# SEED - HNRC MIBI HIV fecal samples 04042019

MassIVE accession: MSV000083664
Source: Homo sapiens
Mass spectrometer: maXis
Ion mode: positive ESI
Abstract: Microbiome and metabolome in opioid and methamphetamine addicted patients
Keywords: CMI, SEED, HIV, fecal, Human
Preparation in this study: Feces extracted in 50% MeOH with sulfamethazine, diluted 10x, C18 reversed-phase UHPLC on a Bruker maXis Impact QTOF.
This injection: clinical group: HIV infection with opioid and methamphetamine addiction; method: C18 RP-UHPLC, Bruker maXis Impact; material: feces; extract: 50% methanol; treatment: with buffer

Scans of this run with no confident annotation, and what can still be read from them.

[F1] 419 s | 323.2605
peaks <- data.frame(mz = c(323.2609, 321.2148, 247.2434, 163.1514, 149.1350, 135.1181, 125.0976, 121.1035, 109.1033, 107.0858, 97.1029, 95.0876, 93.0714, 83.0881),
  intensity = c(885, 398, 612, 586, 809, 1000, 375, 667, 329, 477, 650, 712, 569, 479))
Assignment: Fragments with one fitting formula: 107.0858 C8H11+. No formula scored well. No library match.

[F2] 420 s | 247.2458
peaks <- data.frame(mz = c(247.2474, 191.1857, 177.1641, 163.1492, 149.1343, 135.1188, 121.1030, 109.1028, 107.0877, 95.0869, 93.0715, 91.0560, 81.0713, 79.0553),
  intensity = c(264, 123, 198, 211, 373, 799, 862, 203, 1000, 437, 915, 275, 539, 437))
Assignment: No formula scored well. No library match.

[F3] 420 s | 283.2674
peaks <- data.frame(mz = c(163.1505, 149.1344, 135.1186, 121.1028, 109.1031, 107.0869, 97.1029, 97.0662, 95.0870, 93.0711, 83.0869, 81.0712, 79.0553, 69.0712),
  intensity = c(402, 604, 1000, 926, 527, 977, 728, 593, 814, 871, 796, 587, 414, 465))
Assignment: No formula scored well. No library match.

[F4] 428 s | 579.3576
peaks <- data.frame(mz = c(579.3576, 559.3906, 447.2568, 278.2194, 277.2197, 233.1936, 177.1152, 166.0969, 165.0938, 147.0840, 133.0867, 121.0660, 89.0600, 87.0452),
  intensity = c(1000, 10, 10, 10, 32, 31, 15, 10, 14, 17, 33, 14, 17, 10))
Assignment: Fragments with one fitting formula: 166.0969 C8H12N3O+, 89.0600 C4H9O2+. No formula scored well. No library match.

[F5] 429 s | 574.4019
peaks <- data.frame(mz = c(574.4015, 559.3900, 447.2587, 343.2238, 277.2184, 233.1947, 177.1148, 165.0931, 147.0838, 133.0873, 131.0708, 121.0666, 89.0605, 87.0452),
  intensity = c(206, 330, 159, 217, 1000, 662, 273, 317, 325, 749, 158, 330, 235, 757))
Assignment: Fragments with one fitting formula: 131.0708 C6H11O3+, 89.0605 C4H9O2+. No formula scored well. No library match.

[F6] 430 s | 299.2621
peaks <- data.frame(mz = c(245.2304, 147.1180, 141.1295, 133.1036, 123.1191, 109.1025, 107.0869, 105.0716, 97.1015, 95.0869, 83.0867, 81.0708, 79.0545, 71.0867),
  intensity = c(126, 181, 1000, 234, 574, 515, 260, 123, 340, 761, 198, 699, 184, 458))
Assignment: Mass differences fit 3 H2O to 245.2304. Fragments with one fitting formula: 97.1015 C7H13+, 81.0708 C6H9+, 79.0545 C6H7+. No formula scored well. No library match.

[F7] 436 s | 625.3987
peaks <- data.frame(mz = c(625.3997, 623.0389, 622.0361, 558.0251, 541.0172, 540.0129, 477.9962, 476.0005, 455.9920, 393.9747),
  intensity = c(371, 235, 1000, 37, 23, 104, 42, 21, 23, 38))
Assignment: Ion formula probably C34H57O10+. The call may need more than this one scan. Much of the strong signal is not assigned to this ion.

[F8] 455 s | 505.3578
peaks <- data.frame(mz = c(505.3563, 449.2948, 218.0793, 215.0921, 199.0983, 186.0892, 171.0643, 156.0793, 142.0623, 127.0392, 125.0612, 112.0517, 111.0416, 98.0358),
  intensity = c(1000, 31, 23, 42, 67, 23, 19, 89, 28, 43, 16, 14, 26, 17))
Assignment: Mass differences fit C4H8 to 449.2948. No formula scored well. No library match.

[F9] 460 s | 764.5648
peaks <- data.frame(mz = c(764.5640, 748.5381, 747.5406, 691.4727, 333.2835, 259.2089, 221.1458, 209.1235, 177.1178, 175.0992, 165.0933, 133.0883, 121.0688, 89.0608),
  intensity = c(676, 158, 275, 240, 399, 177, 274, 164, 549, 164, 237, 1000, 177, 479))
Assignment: Mass differences fit NH3 to 747.5406. No formula scored well. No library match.

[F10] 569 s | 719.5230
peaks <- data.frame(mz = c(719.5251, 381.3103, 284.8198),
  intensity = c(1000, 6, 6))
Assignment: Ion formula probably C44H72NaO6+. Another ion of the same compound would help confirm this.

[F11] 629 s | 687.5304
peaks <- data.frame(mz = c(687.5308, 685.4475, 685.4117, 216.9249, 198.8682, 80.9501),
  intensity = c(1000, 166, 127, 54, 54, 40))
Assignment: Ion formula probably C44H72NaO4+. Another ion of the same compound would help confirm this.

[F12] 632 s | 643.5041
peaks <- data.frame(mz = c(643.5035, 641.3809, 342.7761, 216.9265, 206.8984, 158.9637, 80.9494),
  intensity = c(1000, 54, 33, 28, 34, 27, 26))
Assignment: Reads as inorganic or metal-containing ion.

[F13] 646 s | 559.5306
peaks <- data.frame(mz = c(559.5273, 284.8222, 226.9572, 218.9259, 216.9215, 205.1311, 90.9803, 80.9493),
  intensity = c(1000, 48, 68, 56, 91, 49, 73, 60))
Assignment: Reads as inorganic or metal-containing ion.

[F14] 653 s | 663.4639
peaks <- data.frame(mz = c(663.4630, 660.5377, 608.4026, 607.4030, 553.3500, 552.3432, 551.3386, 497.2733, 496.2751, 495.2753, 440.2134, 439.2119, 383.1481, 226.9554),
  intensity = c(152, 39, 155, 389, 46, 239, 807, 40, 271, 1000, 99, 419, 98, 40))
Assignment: Mass differences fit C4H8 to 607.4030. Tentative formulas, best first: C42H63O6+ (score 0.35, explains 64%). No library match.

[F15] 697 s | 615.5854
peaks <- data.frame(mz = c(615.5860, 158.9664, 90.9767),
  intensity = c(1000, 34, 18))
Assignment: Reads as inorganic or metal-containing ion. A better scan would help confirm this.

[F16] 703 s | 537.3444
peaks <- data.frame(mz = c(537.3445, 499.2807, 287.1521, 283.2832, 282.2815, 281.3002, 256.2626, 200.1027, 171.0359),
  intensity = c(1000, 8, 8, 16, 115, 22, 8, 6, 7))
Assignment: Ion formula probably C30H49O8+. A better scan would help confirm this.

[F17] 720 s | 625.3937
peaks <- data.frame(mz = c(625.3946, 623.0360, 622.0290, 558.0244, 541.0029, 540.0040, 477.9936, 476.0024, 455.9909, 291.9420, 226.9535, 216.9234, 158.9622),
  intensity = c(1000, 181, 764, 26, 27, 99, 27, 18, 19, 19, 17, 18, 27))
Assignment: Ion formula C32H58NaO10+; adduct and structure open. Another ion of the same compound would help confirm this.

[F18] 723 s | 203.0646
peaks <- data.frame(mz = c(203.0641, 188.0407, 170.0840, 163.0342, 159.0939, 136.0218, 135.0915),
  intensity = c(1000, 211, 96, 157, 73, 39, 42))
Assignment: Ion C11H11N2S+, likely [M+H]+ of C11H10N2S; structure open.
Assigned peaks: m/z 203.0641 C11H11N2S+ (precursor) | m/z 188.0407 C10H8N2S+• | m/z 170.0840 C11H10N2+• | m/z 136.0218 C7H6NS+
Candidates, with the chance of each: 1,6-dimethyl-[1,3]thiazolo[3,2-a]benzimidazole, Cc1ccc2c(c1)nc1scc(C)n12 as [M+H]+: 0.27 | 1,4-dimethyl-[1,3]thiazolo[3,2-a]benzimidazol-4-ium, Cc1csc2n1c1ccccc1[n+]2C as [M]+: 0.15 | Cc1ccc2nc3scc(C)n3c2c1 as [M+H]+ (in silico): 0.10 | none of these: 0.48

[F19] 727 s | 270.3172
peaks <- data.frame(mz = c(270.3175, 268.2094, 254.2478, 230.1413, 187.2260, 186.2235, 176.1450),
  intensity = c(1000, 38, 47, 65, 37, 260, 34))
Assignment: Ion formula C18H40N+; adduct and structure open. A better scan would help confirm this.

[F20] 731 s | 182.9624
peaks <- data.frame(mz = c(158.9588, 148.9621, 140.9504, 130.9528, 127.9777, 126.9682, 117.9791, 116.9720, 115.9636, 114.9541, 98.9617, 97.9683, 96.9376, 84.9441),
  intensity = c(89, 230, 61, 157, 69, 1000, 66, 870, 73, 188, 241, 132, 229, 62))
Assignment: Reads as inorganic or metal-containing ion.

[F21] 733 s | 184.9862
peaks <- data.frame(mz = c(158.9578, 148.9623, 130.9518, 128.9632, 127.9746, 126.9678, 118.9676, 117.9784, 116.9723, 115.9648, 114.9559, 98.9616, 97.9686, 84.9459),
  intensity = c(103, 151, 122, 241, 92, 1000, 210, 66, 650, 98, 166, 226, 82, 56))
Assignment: Reads as inorganic or metal-containing ion.

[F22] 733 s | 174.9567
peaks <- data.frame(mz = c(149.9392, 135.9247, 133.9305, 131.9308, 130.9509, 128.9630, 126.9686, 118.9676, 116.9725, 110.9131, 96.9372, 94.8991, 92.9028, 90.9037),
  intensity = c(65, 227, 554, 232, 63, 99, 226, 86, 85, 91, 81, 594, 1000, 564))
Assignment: Reads as inorganic or metal-containing ion.

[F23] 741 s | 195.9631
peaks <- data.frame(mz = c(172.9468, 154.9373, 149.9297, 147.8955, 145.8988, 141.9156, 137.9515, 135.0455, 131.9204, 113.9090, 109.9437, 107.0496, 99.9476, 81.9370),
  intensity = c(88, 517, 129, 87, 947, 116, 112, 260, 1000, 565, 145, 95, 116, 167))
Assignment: Reads as inorganic or metal-containing ion.

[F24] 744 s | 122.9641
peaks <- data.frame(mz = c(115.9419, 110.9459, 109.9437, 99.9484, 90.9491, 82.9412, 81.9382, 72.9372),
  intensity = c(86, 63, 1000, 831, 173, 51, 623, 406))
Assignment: Reads as inorganic or metal-containing ion.

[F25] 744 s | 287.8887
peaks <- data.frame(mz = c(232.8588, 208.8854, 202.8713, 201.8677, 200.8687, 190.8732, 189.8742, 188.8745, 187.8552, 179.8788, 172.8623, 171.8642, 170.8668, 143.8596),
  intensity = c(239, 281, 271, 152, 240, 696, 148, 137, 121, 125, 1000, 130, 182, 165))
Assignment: Reads as inorganic or metal-containing ion.

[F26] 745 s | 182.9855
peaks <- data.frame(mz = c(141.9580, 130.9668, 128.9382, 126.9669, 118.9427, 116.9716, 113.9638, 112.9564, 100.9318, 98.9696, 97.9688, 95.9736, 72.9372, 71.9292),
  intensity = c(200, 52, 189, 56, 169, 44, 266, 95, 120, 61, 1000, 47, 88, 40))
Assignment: Reads as inorganic or metal-containing ion.
